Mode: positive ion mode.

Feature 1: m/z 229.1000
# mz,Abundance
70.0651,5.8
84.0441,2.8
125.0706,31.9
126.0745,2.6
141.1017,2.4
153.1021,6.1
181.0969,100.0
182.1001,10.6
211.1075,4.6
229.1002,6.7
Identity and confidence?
Tentatively cyclo(methionylpropyl), CSCCC1NC(=O)C2CCCN2C1=O or a related isomer (C10H16N2O2S, [M+H]+). Confidence 0.60. Eluted at 1.1 min.
Possible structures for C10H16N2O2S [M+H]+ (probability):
- cyclo(methionylpropyl), CSCCC1NC(=O)C2CCCN2C1=O 0.60
- none of these 0.40
Assigned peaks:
- 70.0651 C4H8N+
- 125.0706 C6H9N2O+
- 153.1021 C8H13N2O+ (loss of C2H4OS)
- 181.0969 C9H13N2O2+ (loss of CH4S)
- 229.1002 precursor

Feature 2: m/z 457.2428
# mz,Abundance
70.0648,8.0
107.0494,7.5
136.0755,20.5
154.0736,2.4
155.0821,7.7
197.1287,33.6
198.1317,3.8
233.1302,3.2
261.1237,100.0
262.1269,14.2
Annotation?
Tentatively Mabetailiamide, CC(C)C1NC(=O)C2CCCN2C(=O)C(Cc2ccc(O)cc2)NC(=O)C2CCCN2C1=O or a related isomer (C24H32N4O5, [M+H]+). Class: Carboxylic acids and derivatives. Confidence 0.60. Eluted at 1.7 min.
Possible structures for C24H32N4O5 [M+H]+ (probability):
- Mabetailiamide, CC(C)C1NC(=O)C2CCCN2C(=O)C(Cc2ccc(O)cc2)NC(=O)C2CCCN2C1=O 0.60
- none of these 0.40
Assigned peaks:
- 70.0648 C4H8N+
- 107.0494 C7H7O+
- 136.0755 C8H10NO+
- 155.0821 C7H11N2O2+
- 197.1287 C10H17N2O2+
- 261.1237 C14H17N2O3+

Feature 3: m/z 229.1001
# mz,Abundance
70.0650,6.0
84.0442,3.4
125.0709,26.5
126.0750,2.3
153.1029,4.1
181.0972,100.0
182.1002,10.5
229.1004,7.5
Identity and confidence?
Tentatively cyclo(methionylpropyl), CSCCC1NC(=O)C2CCCN2C1=O or a related isomer (C10H16N2O2S, [M+H]+). Confidence 0.60. Eluted at 1.8 min.
Possible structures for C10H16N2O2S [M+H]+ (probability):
- cyclo(methionylpropyl), CSCCC1NC(=O)C2CCCN2C1=O 0.60
- none of these 0.40
Assigned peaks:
- 70.0650 C4H8N+
- 125.0709 C6H9N2O+
- 153.1029 C8H13N2O+ (loss of C2H4OS)
- 181.0972 C9H13N2O2+ (loss of CH4S)
- 229.1004 precursor

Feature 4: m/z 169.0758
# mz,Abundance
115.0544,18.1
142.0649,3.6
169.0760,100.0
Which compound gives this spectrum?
Tentatively Norharman, c1ccc2c(c1)[nH]c1cnccc12 (C11H8N2, [M+H]+). Confidence 0.54. Eluted at 3.4 min.
Possible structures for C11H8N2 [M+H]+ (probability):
- Norharman, c1ccc2c(c1)[nH]c1cnccc12 0.54
- 5-Carboline, c1ccc2c(c1)[nH]c1ccncc12 0.04
- none of these 0.42
Assigned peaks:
- 115.0544 C9H7+ (loss of C2H2N2)
- 142.0649 C10H8N+ (loss of HCN)
- 169.0760 precursor

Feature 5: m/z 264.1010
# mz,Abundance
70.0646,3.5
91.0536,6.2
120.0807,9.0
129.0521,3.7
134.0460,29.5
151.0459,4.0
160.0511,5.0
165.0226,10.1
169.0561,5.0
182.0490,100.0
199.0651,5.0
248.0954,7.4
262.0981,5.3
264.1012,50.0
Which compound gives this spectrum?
Ion formula probably C17H14NO2+. This scan alone may not settle the call. Much of the strong signal is not assigned to this ion. Eluted at 4.2 min.

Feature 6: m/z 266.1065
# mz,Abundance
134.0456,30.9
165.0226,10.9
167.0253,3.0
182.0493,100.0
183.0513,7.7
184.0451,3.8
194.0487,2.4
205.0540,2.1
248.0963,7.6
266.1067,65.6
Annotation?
Likely CSc1nc(NCC=C(C)CO)c2[nH]cnc2n1 (C11H15N5OS, [M+H]+). Confidence 0.73. Eluted at 4.4 min.
Possible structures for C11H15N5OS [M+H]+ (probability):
- CSc1nc(NCC=C(C)CO)c2[nH]cnc2n1 0.73
- none of these 0.27
Assigned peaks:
- 134.0456 C5H4N5+
- 165.0226 C6H5N4S+ from *c1nc(SC)nc2nc[nH]c12
- 182.0493 C6H8N5S+ from *Nc1nc(SC)nc2nc[nH]c12
- 248.0963 C11H14N5S+ (loss of H2O)
- 266.1067 precursor

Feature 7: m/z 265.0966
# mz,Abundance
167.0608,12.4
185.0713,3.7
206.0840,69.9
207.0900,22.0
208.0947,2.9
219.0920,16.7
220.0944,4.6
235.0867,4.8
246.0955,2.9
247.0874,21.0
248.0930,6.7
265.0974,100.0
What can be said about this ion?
Likely Perlolyrine, OCc1ccc(-c2nccc3c2[nH]c2ccccc23)o1 (C16H12N2O2, [M+H]+). Confidence 0.74. Eluted at 4.8 min.
Possible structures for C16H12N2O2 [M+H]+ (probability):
- Perlolyrine, OCc1ccc(-c2nccc3c2[nH]c2ccccc23)o1 0.74
- none of these 0.26
Assigned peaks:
- 167.0608 C11H7N2+ from *c1nccc2c1[nH]c1ccccc12
- 185.0713 C11H9N2O+ (loss of C5H4O)
- 206.0840 C14H10N2+•
- 219.0920 C15H11N2+ (loss of CH2O2)
- 235.0867 C15H11N2O+ (loss of CH2O)
- 247.0874 C16H11N2O+ (loss of H2O)
- 265.0974 precursor

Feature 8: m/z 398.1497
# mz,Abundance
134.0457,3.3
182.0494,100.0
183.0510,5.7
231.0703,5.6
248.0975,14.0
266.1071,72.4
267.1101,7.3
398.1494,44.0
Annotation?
Tentatively 2-Methylthioribosyl-trans-zeatin, CSc1nc(NCC=C(C)CO)c2ncn(C3OC(CO)C(O)C3O)c2n1 (C16H23N5O5S, [M+H]+). Confidence 0.70. Eluted at 4.9 min.
Possible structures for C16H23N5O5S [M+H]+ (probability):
- 2-Methylthioribosyl-trans-zeatin, CSc1nc(NCC=C(C)CO)c2ncn(C3OC(CO)C(O)C3O)c2n1 0.70
- none of these 0.30
Assigned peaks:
- 182.0494 C6H8N5S+
- 231.0703 C11H11N4S+
- 248.0975 C7H14N5O5+
- 266.1071 C11H16N5OS+
- 398.1494 precursor

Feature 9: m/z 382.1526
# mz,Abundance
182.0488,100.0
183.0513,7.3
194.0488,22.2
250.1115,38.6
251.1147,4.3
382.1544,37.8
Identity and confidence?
Tentatively CSc1nc(NCC=C(C)C)c2ncn(C3OC(CO)C(O)C3O)c2n1 (C16H23N5O4S, [M+H]+). This scan alone may not settle the call. Confidence 0.70. Eluted at 7.0 min.
Possible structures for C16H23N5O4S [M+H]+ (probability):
- CSc1nc(NCC=C(C)C)c2ncn(C3OC(CO)C(O)C3O)c2n1 0.70
- none of these 0.30
Assigned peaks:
- 250.1115 C11H16N5S+
- 382.1544 precursor

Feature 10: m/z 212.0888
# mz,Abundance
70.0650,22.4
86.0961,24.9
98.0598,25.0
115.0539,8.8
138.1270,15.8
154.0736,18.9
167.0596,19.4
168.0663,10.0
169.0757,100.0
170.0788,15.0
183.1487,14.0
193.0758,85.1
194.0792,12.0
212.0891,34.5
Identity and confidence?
Tentatively 1-acetyl beta carboline, CC(=O)c1nccc2c1[nH]c1ccccc12 (C13H10N2O, [M+H]+). What was isolated is the M+1 isotope of that ion. Confidence 0.69. Eluted at 7.4 min.

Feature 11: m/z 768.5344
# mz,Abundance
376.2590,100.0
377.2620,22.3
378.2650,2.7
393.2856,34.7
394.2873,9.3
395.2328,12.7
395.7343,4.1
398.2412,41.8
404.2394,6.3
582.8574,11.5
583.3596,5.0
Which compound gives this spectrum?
Ion formula probably C42H70N7O6+. Another ion of the same compound would help confirm this. Confidence 0.50. Eluted at 9.1 min.
Assigned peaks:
- 376.2590 C21H34N3O3+
- 393.2856 C21H37N4O3+
- 395.2328 C24H31N2O3+
- 404.2394 C19H30N7O3+
- 583.3596 C31H47N6O5+

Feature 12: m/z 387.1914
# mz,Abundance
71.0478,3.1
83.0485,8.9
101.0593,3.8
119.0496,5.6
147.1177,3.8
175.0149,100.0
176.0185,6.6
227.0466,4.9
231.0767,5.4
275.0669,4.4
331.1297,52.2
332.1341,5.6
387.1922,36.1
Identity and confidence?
Ion formula probably C21H27N2O5+. Eluted at 9.4 min.

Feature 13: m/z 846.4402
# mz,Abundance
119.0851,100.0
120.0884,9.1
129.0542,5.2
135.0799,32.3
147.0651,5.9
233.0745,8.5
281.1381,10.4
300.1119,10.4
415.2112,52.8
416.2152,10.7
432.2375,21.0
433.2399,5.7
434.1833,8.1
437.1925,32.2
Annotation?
Ion formula probably C48H64NO12+. Another ion of the same compound would help confirm this. Confidence 0.76. Eluted at 9.7 min.
Assigned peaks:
- 119.0851 C9H11+
- 129.0542 C6H9O3+
- 135.0799 C9H11O+
- 147.0651 C6H11O4+
- 281.1381 C15H21O5+
- 415.2112 C24H31O6+
- 432.2375 C24H34NO6+
- 437.1925 C26H29O6+

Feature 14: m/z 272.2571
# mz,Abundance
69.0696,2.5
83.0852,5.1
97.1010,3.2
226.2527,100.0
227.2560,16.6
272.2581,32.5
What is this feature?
Tentatively 2-aminohexadecanoic acid, CCCCCCCCCCCCCCC(N)C(=O)O or a related isomer (C16H33NO2, [M+H]+). Confidence 0.53. Eluted at 10.1 min.
Possible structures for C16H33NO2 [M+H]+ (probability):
- 2-aminohexadecanoic acid, CCCCCCCCCCCCCCC(N)C(=O)O 0.53
- none of these 0.47
Assigned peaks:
- 83.0852 C6H11+
- 226.2527 C15H32N+ (loss of CH2O2)
- 272.2581 precursor

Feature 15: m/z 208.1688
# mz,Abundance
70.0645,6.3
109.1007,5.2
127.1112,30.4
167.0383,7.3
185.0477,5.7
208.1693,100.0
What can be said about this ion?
Likely formula C13H21NO ([M+H]+, ion C13H22NO+). Confidence 0.72. Eluted at 10.3 min.
Possible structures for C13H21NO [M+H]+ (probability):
- 6-methyl-6-(5-methyl-1H-pyrrol-2-yl)heptan-2-one, CC(=O)CCCC(C)(C)c1ccc(C)[nH]1 0.06
- [3-(1,2-dihydropyridin-4-yl)-3-methylcyclohexyl]methanol, CC1(C2=CCNC=C2)CCCC(CO)C1 0.04
- none of these 0.90
Assigned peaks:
- 70.0645 C4H8N+
- 109.1007 C8H13+ (loss of C5H9NO)
- 127.1112 C8H15O+ (loss of C5H7N)
- 208.1693 precursor

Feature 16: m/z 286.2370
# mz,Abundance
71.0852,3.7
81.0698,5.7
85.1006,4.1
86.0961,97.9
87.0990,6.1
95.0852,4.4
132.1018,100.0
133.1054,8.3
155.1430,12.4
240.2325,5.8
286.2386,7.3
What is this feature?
Tentatively 2-(decanoylamino)hexanoic acid, CCCCCCCCCC(=O)NC(CCCC)C(=O)O or a related isomer (C16H31NO3, [M+H]+). Class: Carboxylic acids and derivatives. Confidence 0.51. Eluted at 10.7 min.
Possible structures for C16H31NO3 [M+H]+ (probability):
- Leu-C10:0, CCCCCCCCCC(=O)NC(CC(C)C)C(=O)O 0.30
- 2-(decanoylamino)hexanoic acid, CCCCCCCCCC(=O)NC(CCCC)C(=O)O 0.04
- 2-(decanoylamino)-3-methylpentanoic acid, CCCCCCCCCC(=O)NC(C(=O)O)C(C)CC (in silico) 0.03
- none of these 0.63
Assigned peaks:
- 81.0698 C6H9+
- 85.1006 C6H13+
- 86.0961 C5H12N+
- 95.0852 C7H11+
- 132.1018 C6H14NO2+
- 155.1430 C10H19O+
- 240.2325 C15H30NO+ (loss of CH2O2)
- 286.2386 precursor

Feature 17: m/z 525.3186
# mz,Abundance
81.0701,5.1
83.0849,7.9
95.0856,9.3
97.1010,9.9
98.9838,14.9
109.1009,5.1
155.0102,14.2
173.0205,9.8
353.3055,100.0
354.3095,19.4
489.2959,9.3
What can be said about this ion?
Likely formula C25H49O9P ([M+H]+, ion C25H50O9P+). Confidence 0.98. Eluted at 12.1 min.
Assigned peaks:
- 81.0701 C6H9+
- 83.0849 C6H11+
- 95.0856 C7H11+
- 97.1010 C7H13+
- 98.9838 H4O4P+
- 109.1009 C8H13+
- 155.0102 C3H8O5P+
- 173.0205 C3H10O6P+
- 353.3055 C22H41O3+
- 489.2959 C25H46O7P+ (loss of 2 H2O)

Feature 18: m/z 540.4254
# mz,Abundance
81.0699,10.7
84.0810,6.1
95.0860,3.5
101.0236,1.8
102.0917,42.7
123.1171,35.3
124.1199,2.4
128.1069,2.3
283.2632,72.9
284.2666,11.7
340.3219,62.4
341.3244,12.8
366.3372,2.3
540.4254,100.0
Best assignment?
Likely formula C31H57NO6 ([M+H]+, ion C31H58NO6+). Confidence 0.80. Eluted at 13.5 min.
Possible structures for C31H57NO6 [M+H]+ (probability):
- CCCCCCCCCCCCCCCC(=O)OCCN1C(C)(C)CC(OC(=O)CCC(=O)O)CC1(C)C (in silico) 0.23
- none of these 0.77
Assigned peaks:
- 81.0699 C6H9+
- 84.0810 C5H10N+
- 95.0860 C7H11+
- 102.0917 C5H12NO+
- 123.1171 C9H15+
- 283.2632 C18H35O2+
- 340.3219 C21H42NO2+
- 540.4254 precursor

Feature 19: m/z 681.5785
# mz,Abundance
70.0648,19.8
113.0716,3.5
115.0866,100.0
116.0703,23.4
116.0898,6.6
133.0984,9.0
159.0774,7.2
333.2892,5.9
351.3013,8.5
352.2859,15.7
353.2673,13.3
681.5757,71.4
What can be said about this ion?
Tentatively CCCCCCCCCCCCCC(CC(=O)NC(CCCN)C(=O)O)OC(=O)CC(O)CCCCCCCC1CC1CCCCCC or a related isomer (C40H76N2O6, [M+H]+). Confidence 0.53. Eluted at 14.1 min.
Possible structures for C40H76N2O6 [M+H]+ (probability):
- CCCCCCCCCCCCCC(CC(=O)NC(CCCN)C(=O)O)OC(=O)C(O)CCCCCCCCC1CC1CCCCCC 0.30
- CCCCCCCCCCCCCC(CC(=O)NC(CCCN)C(=O)O)OC(=O)CC(O)CCCCCCCC1CC1CCCCCC 0.30
- none of these 0.40
Assigned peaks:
- 70.0648 C4H8N+
- 115.0866 C5H11N2O+
- 116.0703 C5H10NO2+
- 333.2892 C21H37N2O+
- 351.3013 C21H39N2O2+
- 353.2673 C21H37O4+
- 681.5757 precursor

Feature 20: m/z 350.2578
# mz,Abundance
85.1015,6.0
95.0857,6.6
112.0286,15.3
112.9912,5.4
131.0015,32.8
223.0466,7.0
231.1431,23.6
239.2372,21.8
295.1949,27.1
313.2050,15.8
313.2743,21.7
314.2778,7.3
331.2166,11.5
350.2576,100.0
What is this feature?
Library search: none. No formula scored well. Small ions: 95.0857 C7H11+, 85.1015 C6H13+. Eluted at 14.2 min.

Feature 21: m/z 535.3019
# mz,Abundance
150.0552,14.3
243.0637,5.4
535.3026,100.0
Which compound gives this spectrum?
Ion formula probably C31H44NaO6+. Another ion of the same compound would help confirm this. Eluted at 14.6 min.

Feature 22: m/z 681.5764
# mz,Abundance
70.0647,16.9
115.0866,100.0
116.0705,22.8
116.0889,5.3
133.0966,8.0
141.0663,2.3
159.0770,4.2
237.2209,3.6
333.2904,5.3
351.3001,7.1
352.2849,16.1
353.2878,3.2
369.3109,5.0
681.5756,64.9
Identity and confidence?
Tentatively CCCCCCCCCCCCCC(CC(=O)NC(CCCN)C(=O)O)OC(=O)CC(O)CCCCCCCC1CC1CCCCCC or a related isomer (C40H76N2O6, [M+H]+). Confidence 0.53. Eluted at 15.1 min.
Possible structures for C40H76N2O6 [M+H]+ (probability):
- CCCCCCCCCCCCCC(CC(=O)NC(CCCN)C(=O)O)OC(=O)C(O)CCCCCCCCC1CC1CCCCCC 0.30
- CCCCCCCCCCCCCC(CC(=O)NC(CCCN)C(=O)O)OC(=O)CC(O)CCCCCCCC1CC1CCCCCC 0.30
- none of these 0.40
Assigned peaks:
- 70.0647 C4H8N+
- 115.0866 C5H11N2O+
- 116.0705 C5H10NO2+
- 133.0966 C5H13N2O2+
- 159.0770 C6H11N2O3+
- 333.2904 C21H37N2O+
- 351.3001 C21H39N2O2+
- 352.2849 C21H38NO3+
- 369.3109 C21H41N2O3+
- 681.5756 precursor

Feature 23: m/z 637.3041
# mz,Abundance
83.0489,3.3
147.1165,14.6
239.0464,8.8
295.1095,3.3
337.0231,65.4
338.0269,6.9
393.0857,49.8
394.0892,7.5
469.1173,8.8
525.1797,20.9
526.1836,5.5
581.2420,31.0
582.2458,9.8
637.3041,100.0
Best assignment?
Ion formula probably C33H51O8P2+. Confidence 0.58. Eluted at 15.3 min.
Possible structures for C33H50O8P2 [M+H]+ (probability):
- CC(C)(C)c1ccc(OP2(=O)OCC3(CO2)COP(=O)(Oc2ccc(C(C)(C)C)cc2C(C)(C)C)OC3)c(C(C)(C)C)c1 0.47
- none of these 0.53
Assigned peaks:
- 83.0489 C5H7O+
- 147.1165 C11H15+
- 239.0464 C11H12O4P+
- 337.0231 C11H15O8P2+
- 393.0857 C15H23O8P2+
- 469.1173 C21H27O8P2+
- 525.1797 C25H35O8P2+
- 581.2420 C29H43O8P2+ (loss of C4H8)
- 637.3041 precursor

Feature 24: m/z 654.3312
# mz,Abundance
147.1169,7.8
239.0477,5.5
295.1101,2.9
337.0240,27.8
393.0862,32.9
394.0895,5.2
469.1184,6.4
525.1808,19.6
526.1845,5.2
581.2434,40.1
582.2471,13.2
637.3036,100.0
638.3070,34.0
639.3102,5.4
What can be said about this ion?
Tentatively CC(C)(C)c1ccc(OP2(=O)OCC3(CO2)COP(=O)(Oc2ccc(C(C)(C)C)cc2C(C)(C)C)OC3)c(C(C)(C)C)c1 (C33H50O8P2, [M+NH4]+). This scan alone may not settle the call. Confidence 0.57. Eluted at 15.4 min.
Possible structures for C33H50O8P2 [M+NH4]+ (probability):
- CC(C)(C)c1ccc(OP2(=O)OCC3(CO2)COP(=O)(Oc2ccc(C(C)(C)C)cc2C(C)(C)C)OC3)c(C(C)(C)C)c1 0.57
- none of these 0.43
Assigned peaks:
- 147.1169 C11H15+
- 393.0862 C15H23O8P2+
- 469.1184 C21H27O8P2+
- 525.1808 C25H35O8P2+
- 581.2434 C29H43O8P2+ (loss of C4H11N)
- 637.3036 C33H51O8P2+ (loss of NH3)

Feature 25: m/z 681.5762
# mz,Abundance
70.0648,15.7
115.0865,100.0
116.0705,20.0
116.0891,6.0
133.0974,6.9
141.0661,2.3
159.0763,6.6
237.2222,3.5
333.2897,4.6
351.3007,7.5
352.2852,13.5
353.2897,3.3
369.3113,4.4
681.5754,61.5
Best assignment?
Tentatively CCCCCCCCCCCCCC(CC(=O)NC(CCCN)C(=O)O)OC(=O)CC(O)CCCCCCCC1CC1CCCCCC or a related isomer (C40H76N2O6, [M+H]+). Class: Carboxylic acids and derivatives. Confidence 0.53. Eluted at 15.7 min.
Possible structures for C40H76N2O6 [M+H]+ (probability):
- CCCCCCCCCCCCCC(CC(=O)NC(CCCN)C(=O)O)OC(=O)C(O)CCCCCCCCC1CC1CCCCCC 0.30
- CCCCCCCCCCCCCC(CC(=O)NC(CCCN)C(=O)O)OC(=O)CC(O)CCCCCCCC1CC1CCCCCC 0.30
- none of these 0.40
Assigned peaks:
- 70.0648 C4H8N+
- 115.0865 C5H11N2O+
- 116.0705 C5H10NO2+
- 133.0974 C5H13N2O2+
- 159.0763 C6H11N2O3+
- 333.2897 C21H37N2O+
- 351.3007 C21H39N2O2+
- 352.2852 C21H38NO3+
- 369.3113 C21H41N2O3+
- 681.5754 precursor

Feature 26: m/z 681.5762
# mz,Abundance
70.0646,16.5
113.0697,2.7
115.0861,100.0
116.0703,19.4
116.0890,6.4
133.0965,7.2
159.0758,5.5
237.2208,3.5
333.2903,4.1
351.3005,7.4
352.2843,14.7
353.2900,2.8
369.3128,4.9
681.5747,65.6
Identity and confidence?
Tentatively CCCCCCCCCCCCCC(CC(=O)NC(CCCN)C(=O)O)OC(=O)CC(O)CCCCCCCC1CC1CCCCCC or a related isomer (C40H76N2O6, [M+H]+). Confidence 0.53. Eluted at 16.4 min.
Possible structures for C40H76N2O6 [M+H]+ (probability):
- CCCCCCCCCCCCCC(CC(=O)NC(CCCN)C(=O)O)OC(=O)C(O)CCCCCCCCC1CC1CCCCCC 0.30
- CCCCCCCCCCCCCC(CC(=O)NC(CCCN)C(=O)O)OC(=O)CC(O)CCCCCCCC1CC1CCCCCC 0.30
- none of these 0.40
Assigned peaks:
- 70.0646 C4H8N+
- 115.0861 C5H11N2O+
- 116.0703 C5H10NO2+
- 133.0965 C5H13N2O2+
- 159.0758 C6H11N2O3+
- 333.2903 C21H37N2O+
- 351.3005 C21H39N2O2+
- 352.2843 C21H38NO3+
- 369.3128 C26H41O+
- 681.5747 precursor

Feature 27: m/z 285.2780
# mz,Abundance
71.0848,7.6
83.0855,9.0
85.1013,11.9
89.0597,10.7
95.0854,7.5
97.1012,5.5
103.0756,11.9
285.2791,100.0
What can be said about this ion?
Tentatively stearic acid, CCCCCCCCCCCCCCCCCC(=O)O or a related isomer (C18H36O2, [M+H]+). Confidence 0.54. Eluted at 16.8 min.
Possible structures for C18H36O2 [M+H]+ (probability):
- stearic acid, CCCCCCCCCCCCCCCCCC(=O)O 0.54
- 7,15-dimethylhexadecanoic acid, CC(C)CCCCCCCC(C)CCCCCC(=O)O 0.03
- 10,15-dimethylhexadecanoic acid, CC(C)CCCCC(C)CCCCCCCCC(=O)O 0.03
- none of these 0.40
Assigned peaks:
- 71.0848 C5H11+
- 83.0855 C6H11+
- 85.1013 C6H13+
- 95.0854 C7H11+
- 97.1012 C7H13+
- 103.0756 C5H11O2+
- 285.2791 precursor

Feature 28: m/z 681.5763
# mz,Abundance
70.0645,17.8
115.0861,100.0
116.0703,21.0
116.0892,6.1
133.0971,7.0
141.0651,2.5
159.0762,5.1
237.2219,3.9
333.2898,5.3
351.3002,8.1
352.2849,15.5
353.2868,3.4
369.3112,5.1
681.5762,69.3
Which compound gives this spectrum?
Tentatively CCCCCCCCCCCCCC(CC(=O)NC(CCCN)C(=O)O)OC(=O)CC(O)CCCCCCCC1CC1CCCCCC or a related isomer (C40H76N2O6, [M+H]+). Confidence 0.53. Eluted at 16.9 min.
Possible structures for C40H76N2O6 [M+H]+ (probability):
- CCCCCCCCCCCCCC(CC(=O)NC(CCCN)C(=O)O)OC(=O)C(O)CCCCCCCCC1CC1CCCCCC 0.30
- CCCCCCCCCCCCCC(CC(=O)NC(CCCN)C(=O)O)OC(=O)CC(O)CCCCCCCC1CC1CCCCCC 0.30
- none of these 0.40
Assigned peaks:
- 70.0645 C4H8N+
- 115.0861 C5H11N2O+
- 116.0703 C5H10NO2+
- 133.0971 C5H13N2O2+
- 159.0762 C6H11N2O3+
- 333.2898 C21H37N2O+
- 351.3002 C21H39N2O2+
- 352.2849 C21H38NO3+
- 369.3112 C21H41N2O3+
- 681.5762 precursor

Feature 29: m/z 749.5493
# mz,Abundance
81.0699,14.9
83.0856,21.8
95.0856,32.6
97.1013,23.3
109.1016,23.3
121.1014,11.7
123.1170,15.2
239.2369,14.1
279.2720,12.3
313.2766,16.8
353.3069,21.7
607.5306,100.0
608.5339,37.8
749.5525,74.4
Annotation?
Probably PS O-34:1, C40H78NO9P, as [M+H]+. What was isolated is the M+1 isotope of that ion. Confidence 0.77. Eluted at 17.2 min.

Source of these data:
Organism or sample type: Burkholderia
Instrument: impact
Medium: LB
Extract: ethyl acetate
Time: 48 h
Data set: Burkholderia trimethoprim LB
